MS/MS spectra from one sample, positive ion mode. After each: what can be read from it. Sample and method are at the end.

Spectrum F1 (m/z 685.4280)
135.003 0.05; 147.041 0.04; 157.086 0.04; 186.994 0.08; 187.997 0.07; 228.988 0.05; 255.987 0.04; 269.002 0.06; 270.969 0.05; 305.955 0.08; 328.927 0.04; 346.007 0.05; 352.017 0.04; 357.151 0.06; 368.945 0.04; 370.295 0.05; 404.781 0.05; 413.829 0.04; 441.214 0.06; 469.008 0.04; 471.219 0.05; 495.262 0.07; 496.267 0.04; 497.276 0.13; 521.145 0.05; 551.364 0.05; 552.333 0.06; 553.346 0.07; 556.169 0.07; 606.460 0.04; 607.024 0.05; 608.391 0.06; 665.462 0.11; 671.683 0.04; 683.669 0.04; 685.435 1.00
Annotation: Tentative composition C42H63NaO4P+. This ion alone may not settle the call. tR 8.5 min.

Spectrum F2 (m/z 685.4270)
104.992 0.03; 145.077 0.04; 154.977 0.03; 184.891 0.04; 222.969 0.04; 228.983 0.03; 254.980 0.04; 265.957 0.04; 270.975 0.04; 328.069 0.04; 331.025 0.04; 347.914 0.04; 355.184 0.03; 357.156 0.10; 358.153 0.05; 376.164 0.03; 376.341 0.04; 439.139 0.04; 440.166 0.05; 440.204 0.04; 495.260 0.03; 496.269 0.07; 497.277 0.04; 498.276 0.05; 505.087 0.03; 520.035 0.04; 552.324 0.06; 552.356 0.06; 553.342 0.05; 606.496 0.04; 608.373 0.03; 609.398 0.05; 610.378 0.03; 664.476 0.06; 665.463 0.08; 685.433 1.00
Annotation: Composition C42H63NaO4P+; not identified further. This ion alone may not settle the call. tR 8.7 min.

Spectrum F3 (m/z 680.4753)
155.047 0.07 "C4H12O4P+"; 186.994 0.14; 193.111 0.07; 217.144 0.07; 254.986 0.07; 268.999 0.22; 324.925 0.07; 369.965 0.07; 383.147 0.11; 439.211 0.26; 440.210 0.10; 447.306 0.08 "C27H44O3P+"; 448.956 0.09; 452.735 0.08; 459.253 0.08; 495.269 0.77 "C30H40O4P+"; 496.262 0.36 "C29H39NO4P+"; 497.267 0.14; 515.816 0.07; 520.305 0.08; 528.196 0.07; 535.294 0.08; 551.332 1.00 "C34H48O4P+"; 552.324 0.36 "C33H47NO4P+"; 553.334 0.14; 577.740 0.07; 607.288 0.10; 607.393 0.64 "C38H56O4P+ (loss of C4H11N)"; 607.472 0.13; 608.387 0.34 "C37H55NO4P+ (loss of C5H12)"; 609.399 0.08; 620.908 0.07; 651.795 0.08; 663.449 0.42 "C42H64O4P+ (loss of NH3)"; 664.453 0.21 "C41H63NO4P+ (loss of CH4)"; 664.523 0.09
Annotation: Tentative composition C42H67NO4P+. tR 7.9 min.

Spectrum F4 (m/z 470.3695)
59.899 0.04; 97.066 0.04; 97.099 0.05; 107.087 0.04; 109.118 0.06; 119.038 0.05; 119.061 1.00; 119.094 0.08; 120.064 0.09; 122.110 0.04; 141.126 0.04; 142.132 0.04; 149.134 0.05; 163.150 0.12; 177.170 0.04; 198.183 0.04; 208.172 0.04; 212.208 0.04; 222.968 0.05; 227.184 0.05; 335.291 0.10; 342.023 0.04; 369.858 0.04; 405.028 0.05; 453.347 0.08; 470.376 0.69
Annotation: Candidate ion formulas, none certain: C29H48N3O2+ (67% of fragment height). Top candidate: [M+H]+ of C29H47N3O2. Under C29H48N3O2+: fragment formulas: 453.347 C29H45N2O2+, 335.291 C22H39O2+, 208.172 C13H22NO+, 198.183 C12H24NO+, 163.150 C12H19+, 149.134 C11H17+, 142.132 C7H16N3+, 119.061 C7H7N2+, 107.087 C8H11+, 97.099 C7H13+, 97.066 C6H9O+. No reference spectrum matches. tR 7.0 min.

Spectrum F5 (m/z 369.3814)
69.952 0.09; 95.086 0.16 "C7H11+"; 103.120 0.08; 109.111 0.09; 117.074 0.08; 119.090 0.08; 129.144 0.07; 129.986 0.10; 142.130 0.09; 142.158 0.08 "C9H20N+"; 148.089 0.09; 149.139 0.10; 155.138 0.08; 189.174 0.07; 202.960 0.08; 203.065 0.08; 207.221 0.09; 209.108 0.08; 209.157 0.08; 213.990 0.07; 217.196 0.09; 218.197 0.08; 226.972 0.09; 234.892 0.08; 239.073 0.07; 265.173 0.10; 284.267 0.07; 290.188 0.07; 290.974 0.10; 301.284 0.07; 309.191 0.08; 324.176 0.08; 324.329 1.00 "C21H42NO+ (loss of C2H7N)"; 325.328 0.36; 349.246 0.08; 369.381 0.26 "precursor"
Annotation: Tentative composition C23H49N2O+. tR 7.4 min.
Possible structures for C23H48N2O [M+H]+ (probability): Stearamidopropyl dimethylamine, CCCCCCCCCCCCCCCCCC(=O)NCCCN(C)C (0.31); N-[3-(dimethylamino)propyl]-16-methylheptadecanamide, CC(C)CCCCCCCCCCCCCCC(=O)NCCCN(C)C (0.10); N-[1-(dimethylamino)propan-2-yl]octadecanamide, CCCCCCCCCCCCCCCCCC(=O)NC(C)CN(C)C (0.05); other (0.54)

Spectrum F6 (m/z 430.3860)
98.096 0.06 "C6H12N+"; 104.993 0.08; 120.103 0.07 "C5H14NO2+"; 137.097 0.08 "C9H13O+"; 184.887 0.09; 184.910 0.07; 189.160 0.07; 202.179 0.06 "C11H24NO2+"; 204.104 0.05; 231.013 0.11; 233.170 0.05; 241.033 0.06; 263.134 0.06; 263.991 0.07; 264.190 0.06; 264.986 0.05; 266.888 0.05; 266.977 0.07; 268.997 0.07; 288.926 0.06; 302.867 0.06; 304.978 0.08; 306.111 0.07; 308.838 0.06; 311.294 1.00 "C20H39O2+"; 312.299 0.27; 322.288 0.06; 325.897 0.06; 328.159 0.05; 373.239 0.06; 392.336 0.06; 395.295 0.05; 400.249 0.07; 409.407 0.05; 413.238 0.07; 430.391 0.17 "precursor"
Annotation: Tentative composition C25H52NO4+. A better scan would help confirm this. tR 7.4 min.

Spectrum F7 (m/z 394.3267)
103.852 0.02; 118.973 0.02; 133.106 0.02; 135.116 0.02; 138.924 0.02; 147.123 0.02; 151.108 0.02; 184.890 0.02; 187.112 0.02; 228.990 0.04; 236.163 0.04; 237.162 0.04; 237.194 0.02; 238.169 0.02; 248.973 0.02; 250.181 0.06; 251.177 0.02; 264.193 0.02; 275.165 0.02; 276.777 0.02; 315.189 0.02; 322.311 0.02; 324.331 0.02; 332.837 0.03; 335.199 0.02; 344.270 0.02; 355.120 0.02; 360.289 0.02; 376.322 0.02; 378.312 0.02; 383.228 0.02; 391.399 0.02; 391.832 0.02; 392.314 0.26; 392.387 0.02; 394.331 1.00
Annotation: Candidate ion formulas, none certain: C24H44NO3+ (44% of fragment height). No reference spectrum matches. tR 7.5 min.

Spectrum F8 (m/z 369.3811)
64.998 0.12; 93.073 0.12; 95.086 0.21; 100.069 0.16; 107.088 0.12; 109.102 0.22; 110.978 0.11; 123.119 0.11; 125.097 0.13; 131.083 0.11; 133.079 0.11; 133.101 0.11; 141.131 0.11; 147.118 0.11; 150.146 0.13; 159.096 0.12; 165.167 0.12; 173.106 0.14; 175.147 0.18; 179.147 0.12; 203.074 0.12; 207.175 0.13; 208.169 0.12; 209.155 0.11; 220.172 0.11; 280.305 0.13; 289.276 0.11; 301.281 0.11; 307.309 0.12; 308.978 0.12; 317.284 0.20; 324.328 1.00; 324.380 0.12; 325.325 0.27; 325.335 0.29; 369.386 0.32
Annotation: Mass differences fit C2H7N to 324.328. Low-mass fragments fit 123.119 C9H15+, 109.102 C8H13+, 95.086 C7H11+. Candidate ion formulas, none certain: C23H49N2O+ (57% of fragment height). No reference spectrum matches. tR 7.5 min.

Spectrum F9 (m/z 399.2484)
61.039 0.05; 97.099 0.05 "C7H13+"; 98.984 0.57 "H4O4P+"; 101.094 0.05; 115.968 0.11; 125.001 0.19 "C2H6O4P+"; 125.023 0.05 "C6H5O3+"; 143.011 0.46 "C2H8O5P+"; 154.152 0.05; 166.135 0.06; 167.106 0.05 "C10H15O2+"; 169.031 0.07; 172.976 0.06; 175.090 0.06; 178.169 0.05; 187.044 0.07; 199.075 1.00; 200.081 0.09; 217.126 0.06; 227.904 0.05; 232.991 0.06; 233.902 0.06; 235.029 0.05; 243.098 0.14 "C8H20O6P+"; 262.989 0.05; 268.933 0.05; 274.976 0.06; 277.074 0.07; 296.971 0.07; 297.156 0.06; 298.866 0.05; 299.162 0.29 "C12H28O6P+"; 300.160 0.05; 311.296 0.06; 348.003 0.06; 397.215 0.06
Annotation: Composition C18H40O7P+; not identified further. Likely class: Organic phosphoric acids and derivatives. tR 7.4 min.

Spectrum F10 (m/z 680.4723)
186.996 0.13; 187.172 0.13; 188.011 0.11; 203.131 0.09; 212.933 0.09; 228.979 0.12; 262.986 0.10; 266.895 0.13; 284.975 0.10; 304.971 0.11; 334.893 0.12; 365.158 0.10; 377.071 0.09; 383.142 0.11 "C22H24O4P+"; 422.997 0.10; 429.850 0.10; 433.014 0.12; 439.201 0.28 "C26H32O4P+"; 449.281 0.10 "C26H42O4P+"; 458.290 0.10; 494.812 0.11; 495.267 1.00 "C30H40O4P+"; 496.275 0.29; 497.272 0.16; 527.017 0.09; 551.328 0.89 "C34H48O4P+"; 552.329 0.55 "C33H47NO4P+"; 553.325 0.17; 607.386 0.79 "C38H56O4P+ (loss of C4H11N)"; 608.392 0.34; 609.390 0.12; 663.452 0.54 "C42H64O4P+ (loss of NH3)"; 664.446 0.57 "C41H63NO4P+ (loss of CH4)"; 665.448 0.13; 678.446 0.11; 678.524 0.10
Annotation: Tentative composition C42H67NO4P+. Likely class: Organic phosphoric acids and derivatives. A better scan would help confirm this. tR 7.9 min.

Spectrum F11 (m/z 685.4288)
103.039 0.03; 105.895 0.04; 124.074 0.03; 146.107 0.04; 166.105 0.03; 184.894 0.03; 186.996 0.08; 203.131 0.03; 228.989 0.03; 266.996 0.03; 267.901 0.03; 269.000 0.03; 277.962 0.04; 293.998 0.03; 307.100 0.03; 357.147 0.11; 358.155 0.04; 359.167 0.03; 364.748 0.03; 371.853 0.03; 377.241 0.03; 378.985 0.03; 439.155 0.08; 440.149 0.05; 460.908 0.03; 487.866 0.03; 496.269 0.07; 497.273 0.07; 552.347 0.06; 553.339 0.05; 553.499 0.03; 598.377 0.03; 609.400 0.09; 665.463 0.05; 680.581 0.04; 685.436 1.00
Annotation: Tentative composition C42H63NaO4P+. This ion alone may not settle the call. tR 8.7 min.

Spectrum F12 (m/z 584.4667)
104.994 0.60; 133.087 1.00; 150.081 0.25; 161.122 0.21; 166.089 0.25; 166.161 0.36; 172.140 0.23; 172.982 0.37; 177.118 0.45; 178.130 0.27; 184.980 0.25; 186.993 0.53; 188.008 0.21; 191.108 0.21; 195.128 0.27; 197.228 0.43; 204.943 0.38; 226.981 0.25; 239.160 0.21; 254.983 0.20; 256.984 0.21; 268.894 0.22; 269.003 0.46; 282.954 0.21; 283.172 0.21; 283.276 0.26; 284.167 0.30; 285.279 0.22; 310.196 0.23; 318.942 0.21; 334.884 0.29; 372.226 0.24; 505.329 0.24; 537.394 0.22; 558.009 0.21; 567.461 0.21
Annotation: Tentative composition C30H66NO9+. A better scan would help confirm this. Some main peaks are unassigned, so the spectrum may be mixed. tR 8.8 min.

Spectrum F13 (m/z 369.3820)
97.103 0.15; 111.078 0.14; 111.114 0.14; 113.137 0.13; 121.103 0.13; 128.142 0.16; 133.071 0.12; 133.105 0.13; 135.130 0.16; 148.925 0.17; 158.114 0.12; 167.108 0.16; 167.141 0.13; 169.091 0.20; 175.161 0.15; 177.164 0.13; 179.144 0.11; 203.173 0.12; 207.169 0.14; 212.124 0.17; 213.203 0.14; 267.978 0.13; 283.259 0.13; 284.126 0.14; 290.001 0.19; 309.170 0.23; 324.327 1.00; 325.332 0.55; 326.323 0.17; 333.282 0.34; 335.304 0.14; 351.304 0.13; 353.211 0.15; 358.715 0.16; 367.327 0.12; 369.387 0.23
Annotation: Mass differences fit C2H7N to 324.327. Low-mass fragments fit 128.142 C8H18N+. No formula scored well. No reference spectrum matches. tR 7.1 min.

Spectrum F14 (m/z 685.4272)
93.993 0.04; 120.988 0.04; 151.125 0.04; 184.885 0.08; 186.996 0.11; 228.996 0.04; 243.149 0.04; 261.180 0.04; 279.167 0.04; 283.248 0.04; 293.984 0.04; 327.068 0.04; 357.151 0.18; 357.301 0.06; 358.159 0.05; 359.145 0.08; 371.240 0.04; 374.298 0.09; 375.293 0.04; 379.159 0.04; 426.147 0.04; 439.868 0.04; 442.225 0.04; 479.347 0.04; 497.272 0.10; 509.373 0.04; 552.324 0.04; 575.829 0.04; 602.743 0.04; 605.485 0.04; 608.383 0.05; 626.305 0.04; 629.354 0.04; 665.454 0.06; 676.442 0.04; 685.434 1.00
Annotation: Tentative composition C42H63NaO4P+. This ion alone may not settle the call. tR 8.6 min.

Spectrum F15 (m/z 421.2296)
104.991 0.06; 114.924 0.09; 120.972 0.08; 128.954 0.05; 145.968 0.05; 146.983 0.16; 149.083 0.07; 164.997 0.07; 171.150 0.05; 172.992 0.08; 180.983 0.06; 184.893 0.08; 186.998 0.07; 201.112 0.05; 203.043 0.18 "C6H13NaO4P+"; 221.058 0.18; 241.172 0.08; 242.186 0.06; 272.171 0.06; 277.184 0.05; 278.895 0.06; 279.137 0.07 "C12H24O5P+"; 318.793 0.08; 320.720 0.05; 321.146 0.91 "C12H27NaO6P+"; 322.147 0.18; 327.238 0.05; 339.190 0.06 "C15H32O6P+ (loss of C3H7NaO)"; 347.899 0.05; 362.920 0.06; 377.199 0.07; 381.133 0.05; 415.773 0.07; 419.161 0.05; 419.222 0.07; 421.234 1.00 "precursor"
Annotation: [M+Na]+ of C18H39O7P; best candidate, uncertain: Tri(butoxyethyl)phosphate, CCCCOCCOP(=O)(OCCOCCCC)OCCOCCCC. Likely class: Organic phosphoric acids and derivatives. tR 7.5 min.
Possible structures for C18H39O7P [M+Na]+ (probability): Tri(butoxyethyl)phosphate, CCCCOCCOP(=O)(OCCOCCCC)OCCOCCCC (0.71); other (0.29)

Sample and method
Instrument: impact
Preparation in this study: Sea surface water extracted on C18 or carbon solid phase; aerosol collected as sea spray; injections of 5-20 uL; reversed-phase LC on Bruker maXis Impact QTOF.
Study design: Marine sea surface water and sea spray aerosol samples were collected over a period of weeks in a mesocosm-type study (CAICE). Surface water was extracted on C18 or carbon (CARB) solid-phase filters and compared with aerosol samples by LC-MS.
Sample: extract: carbon solid-phase filter; method: injection 20 uL; material: sea surface water
Study: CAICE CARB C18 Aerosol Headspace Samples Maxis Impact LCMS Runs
